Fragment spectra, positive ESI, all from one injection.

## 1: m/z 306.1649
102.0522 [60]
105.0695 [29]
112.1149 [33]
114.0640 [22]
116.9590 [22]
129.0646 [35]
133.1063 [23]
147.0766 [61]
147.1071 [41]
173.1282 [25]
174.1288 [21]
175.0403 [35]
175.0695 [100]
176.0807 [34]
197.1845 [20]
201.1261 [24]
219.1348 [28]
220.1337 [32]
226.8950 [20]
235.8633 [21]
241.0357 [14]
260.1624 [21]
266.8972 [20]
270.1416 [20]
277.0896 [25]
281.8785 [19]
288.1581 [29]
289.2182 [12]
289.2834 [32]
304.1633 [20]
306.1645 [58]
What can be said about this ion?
Ion formula C12H24N3O6+; adduct and structure open. This scan alone may not settle the call. Retention time: 0.8 min.

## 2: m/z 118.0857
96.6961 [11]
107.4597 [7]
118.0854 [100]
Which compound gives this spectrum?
Tentative composition C5H12NO2+. This scan alone may not settle the call. Retention time: 1.1 min.

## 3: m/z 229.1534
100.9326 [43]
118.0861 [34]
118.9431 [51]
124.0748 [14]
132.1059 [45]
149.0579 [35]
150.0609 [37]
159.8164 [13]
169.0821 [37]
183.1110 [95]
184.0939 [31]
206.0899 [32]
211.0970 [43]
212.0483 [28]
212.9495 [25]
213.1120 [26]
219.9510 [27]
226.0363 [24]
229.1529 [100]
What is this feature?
Mass differences fit C2H7N to 184.0939, C2H6O to 183.1110. Fragments with one fitting formula: 118.0861 C5H12NO2+. Retention time: 1.0 min.

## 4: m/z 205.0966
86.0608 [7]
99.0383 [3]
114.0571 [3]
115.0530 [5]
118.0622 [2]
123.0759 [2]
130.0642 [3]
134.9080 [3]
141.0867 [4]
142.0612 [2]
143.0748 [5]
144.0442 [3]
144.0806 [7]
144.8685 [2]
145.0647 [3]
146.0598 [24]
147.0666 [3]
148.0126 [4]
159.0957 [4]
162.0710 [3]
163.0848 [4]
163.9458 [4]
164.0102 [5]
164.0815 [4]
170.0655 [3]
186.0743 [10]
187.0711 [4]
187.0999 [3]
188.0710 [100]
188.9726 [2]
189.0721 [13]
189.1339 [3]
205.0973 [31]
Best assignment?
[M+H]+ of C11H12N2O2, probably Tryptophan, NC(Cc1c[nH]c2ccccc12)C(=O)O. Class: Indoles and derivatives. This scan alone may not settle the call. Confidence 0.79. Retention time: 1.0 min.
Candidates for C11H12N2O2 [M+H]+, with the chance of each: Tryptophan, NC(Cc1c[nH]c2ccccc12)C(=O)O, p=79% | something else, p=21%
Peak formulas, by exact mass: 86.0608: C4H8NO+ | 115.0530: C9H7+ | 144.0806: C10H10N+ | 146.0598: C9H8NO+ | 188.0710: C11H10NO2+ | 205.0973: precursor

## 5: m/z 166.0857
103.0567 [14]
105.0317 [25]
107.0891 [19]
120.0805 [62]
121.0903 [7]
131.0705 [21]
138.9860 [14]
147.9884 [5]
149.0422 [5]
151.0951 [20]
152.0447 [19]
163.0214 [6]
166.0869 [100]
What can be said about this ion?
C9H12NO2+; most likely C9H11NO2 as [M+H]+. No structure assigned. Retention time: 0.9 min.

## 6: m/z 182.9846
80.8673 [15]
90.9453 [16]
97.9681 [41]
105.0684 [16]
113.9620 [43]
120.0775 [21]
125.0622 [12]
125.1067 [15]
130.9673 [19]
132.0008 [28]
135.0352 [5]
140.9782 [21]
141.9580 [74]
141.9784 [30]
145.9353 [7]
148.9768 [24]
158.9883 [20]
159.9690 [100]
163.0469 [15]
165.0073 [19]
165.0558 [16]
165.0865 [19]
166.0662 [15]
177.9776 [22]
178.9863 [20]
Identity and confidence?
Reads as inorganic or metal-containing ion. This scan alone may not settle the call. Confidence 0.78. Retention time: 0.8 min.

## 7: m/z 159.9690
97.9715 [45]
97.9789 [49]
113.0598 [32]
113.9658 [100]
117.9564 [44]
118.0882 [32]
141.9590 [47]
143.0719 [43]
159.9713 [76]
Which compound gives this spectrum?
Tentative composition C4H2NO4S+. This scan alone may not settle the call. Retention time: 1.0 min.

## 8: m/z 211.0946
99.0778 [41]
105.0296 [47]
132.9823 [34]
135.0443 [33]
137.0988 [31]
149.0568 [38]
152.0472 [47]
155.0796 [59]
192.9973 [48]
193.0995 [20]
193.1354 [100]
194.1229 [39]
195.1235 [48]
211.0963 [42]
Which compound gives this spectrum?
Tentative composition C11H15O4+. This scan alone may not settle the call. Some main peaks are unassigned, so the spectrum may be mixed. Retention time: 0.9 min.

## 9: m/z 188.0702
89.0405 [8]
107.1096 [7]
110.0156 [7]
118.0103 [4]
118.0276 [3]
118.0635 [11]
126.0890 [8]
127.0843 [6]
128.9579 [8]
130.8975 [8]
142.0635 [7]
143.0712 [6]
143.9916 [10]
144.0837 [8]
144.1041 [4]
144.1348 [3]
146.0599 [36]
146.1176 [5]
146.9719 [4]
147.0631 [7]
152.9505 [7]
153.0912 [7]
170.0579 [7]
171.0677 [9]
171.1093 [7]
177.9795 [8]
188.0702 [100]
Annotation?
Ion formula C11H10NO2+; adduct and structure open. Retention time: 1.1 min.

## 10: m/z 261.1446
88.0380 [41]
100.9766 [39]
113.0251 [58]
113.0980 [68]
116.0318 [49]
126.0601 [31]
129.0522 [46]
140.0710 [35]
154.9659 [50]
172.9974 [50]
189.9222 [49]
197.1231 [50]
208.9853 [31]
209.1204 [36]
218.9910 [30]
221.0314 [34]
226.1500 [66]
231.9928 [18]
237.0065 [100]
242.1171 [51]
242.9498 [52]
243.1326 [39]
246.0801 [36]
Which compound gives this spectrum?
Tentative composition C11H21N2O5+. This scan alone may not settle the call. Some main peaks are unassigned, so the spectrum may be mixed. Retention time: 1.0 min.

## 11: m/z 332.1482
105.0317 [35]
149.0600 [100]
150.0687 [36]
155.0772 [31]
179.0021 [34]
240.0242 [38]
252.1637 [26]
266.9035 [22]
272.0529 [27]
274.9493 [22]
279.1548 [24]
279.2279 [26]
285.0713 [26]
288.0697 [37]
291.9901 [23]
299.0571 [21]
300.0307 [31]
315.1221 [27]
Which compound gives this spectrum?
Tentative composition C18H22NO5+. This scan alone may not settle the call. Some main peaks are unassigned, so the spectrum may be mixed. Retention time: 1.3 min.

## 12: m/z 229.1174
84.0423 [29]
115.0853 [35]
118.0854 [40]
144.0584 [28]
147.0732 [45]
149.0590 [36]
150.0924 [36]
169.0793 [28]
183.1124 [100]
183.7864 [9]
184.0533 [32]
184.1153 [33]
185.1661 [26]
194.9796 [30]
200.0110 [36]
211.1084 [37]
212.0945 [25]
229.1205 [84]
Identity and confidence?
Mass differences fit CH2O2 to 183.1124. Fragments with one fitting formula: 118.0854 C5H12NO2+, 115.0853 C5H11N2O+. Retention time: 1.1 min.

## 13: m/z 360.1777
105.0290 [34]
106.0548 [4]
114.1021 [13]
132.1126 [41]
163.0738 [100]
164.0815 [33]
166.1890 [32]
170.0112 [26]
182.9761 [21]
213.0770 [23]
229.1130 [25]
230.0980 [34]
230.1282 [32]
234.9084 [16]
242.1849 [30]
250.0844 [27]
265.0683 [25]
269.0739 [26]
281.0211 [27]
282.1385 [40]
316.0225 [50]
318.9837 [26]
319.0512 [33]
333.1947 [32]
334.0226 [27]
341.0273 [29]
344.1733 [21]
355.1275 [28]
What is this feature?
Tentative composition C20H26NO5+. This scan alone may not settle the call. Some main peaks are unassigned, so the spectrum may be mixed. Retention time: 1.3 min.

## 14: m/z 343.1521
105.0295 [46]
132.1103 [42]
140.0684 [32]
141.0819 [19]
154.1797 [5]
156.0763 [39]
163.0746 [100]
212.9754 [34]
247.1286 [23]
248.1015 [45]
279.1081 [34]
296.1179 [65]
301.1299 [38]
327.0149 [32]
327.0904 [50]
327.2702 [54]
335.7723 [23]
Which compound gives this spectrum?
Tentative composition C20H23O5+. This scan alone may not settle the call. Some main peaks are unassigned, so the spectrum may be mixed. Retention time: 1.1 min.

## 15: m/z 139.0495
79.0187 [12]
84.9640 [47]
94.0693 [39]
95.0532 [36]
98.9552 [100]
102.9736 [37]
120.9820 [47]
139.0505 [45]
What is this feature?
Ion formula C6H7N2O2+; adduct and structure open. This scan alone may not settle the call. Some main peaks are unassigned, so the spectrum may be mixed. Retention time: 1.3 min.

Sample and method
Organism or sample type: Homo sapiens
Acquired on: maXis
Treatment: personal products resumed
Method: C18 positive ESI, maXis Q-TOF
Clinical group: healthy
Time: week 9
Material: skin swab, Foot
Dataset: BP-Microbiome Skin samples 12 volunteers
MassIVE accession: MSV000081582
